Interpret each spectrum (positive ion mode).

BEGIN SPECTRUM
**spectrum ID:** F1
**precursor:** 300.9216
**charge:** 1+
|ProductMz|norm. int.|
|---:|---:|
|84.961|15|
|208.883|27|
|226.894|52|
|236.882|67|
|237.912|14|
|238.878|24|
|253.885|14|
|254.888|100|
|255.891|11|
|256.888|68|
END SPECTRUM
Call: Likely inorganic or metal-containing ion. Estimated probability 0.80. Retention time: 7.9 min.

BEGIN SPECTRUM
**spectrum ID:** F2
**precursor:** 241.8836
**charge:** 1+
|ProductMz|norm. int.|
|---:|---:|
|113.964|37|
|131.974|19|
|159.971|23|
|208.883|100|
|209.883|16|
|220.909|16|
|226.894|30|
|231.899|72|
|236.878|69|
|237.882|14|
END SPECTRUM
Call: Likely inorganic or metal-containing ion. Estimated probability 0.80. Retention time: 7.9 min.

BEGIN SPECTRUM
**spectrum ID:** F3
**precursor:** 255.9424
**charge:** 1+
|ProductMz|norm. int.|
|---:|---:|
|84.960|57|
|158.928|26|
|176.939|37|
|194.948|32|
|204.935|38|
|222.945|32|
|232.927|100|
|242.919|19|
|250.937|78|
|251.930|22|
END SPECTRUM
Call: Likely inorganic or metal-containing ion. Estimated probability 0.80. Retention time: 7.9 min.

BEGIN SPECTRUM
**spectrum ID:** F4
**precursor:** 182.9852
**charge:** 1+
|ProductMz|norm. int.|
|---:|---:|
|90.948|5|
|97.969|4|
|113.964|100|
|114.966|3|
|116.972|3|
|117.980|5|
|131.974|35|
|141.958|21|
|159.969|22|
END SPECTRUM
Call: Likely inorganic or metal-containing ion. Estimated probability 0.80. Retention time: 7.9 min.

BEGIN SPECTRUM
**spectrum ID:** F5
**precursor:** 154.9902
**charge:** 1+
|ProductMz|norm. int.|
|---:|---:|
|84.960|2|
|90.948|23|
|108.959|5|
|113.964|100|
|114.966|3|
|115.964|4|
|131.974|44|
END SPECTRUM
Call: Likely inorganic or metal-containing ion. Estimated probability 0.80. Retention time: 7.9 min.

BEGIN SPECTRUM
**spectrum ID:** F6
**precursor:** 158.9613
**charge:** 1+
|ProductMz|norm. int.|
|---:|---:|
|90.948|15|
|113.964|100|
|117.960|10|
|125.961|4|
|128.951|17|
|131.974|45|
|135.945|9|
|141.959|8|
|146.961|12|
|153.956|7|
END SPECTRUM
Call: Likely inorganic or metal-containing ion. Estimated probability 0.80. Retention time: 7.9 min.

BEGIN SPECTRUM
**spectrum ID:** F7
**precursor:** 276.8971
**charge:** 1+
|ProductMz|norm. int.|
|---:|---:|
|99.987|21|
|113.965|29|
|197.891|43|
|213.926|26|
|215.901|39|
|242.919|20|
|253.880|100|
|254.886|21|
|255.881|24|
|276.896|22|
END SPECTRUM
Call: Likely inorganic or metal-containing ion. Estimated probability 0.80. Retention time: 7.9 min.

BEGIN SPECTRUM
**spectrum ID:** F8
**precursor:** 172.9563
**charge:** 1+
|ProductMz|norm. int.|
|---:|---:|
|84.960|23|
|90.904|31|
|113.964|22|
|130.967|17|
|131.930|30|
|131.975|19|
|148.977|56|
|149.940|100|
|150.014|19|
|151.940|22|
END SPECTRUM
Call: Likely inorganic or metal-containing ion. Estimated probability 0.80. Retention time: 7.9 min.

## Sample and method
Source: Homo sapiens
Mass spectrometer: Q Exactive
Study design: Untargeted LC-MS/MS of human skin swabs collected after people interacted with public drinking fountains, as a course project.
Sample metadata: material: skin swab
Dataset: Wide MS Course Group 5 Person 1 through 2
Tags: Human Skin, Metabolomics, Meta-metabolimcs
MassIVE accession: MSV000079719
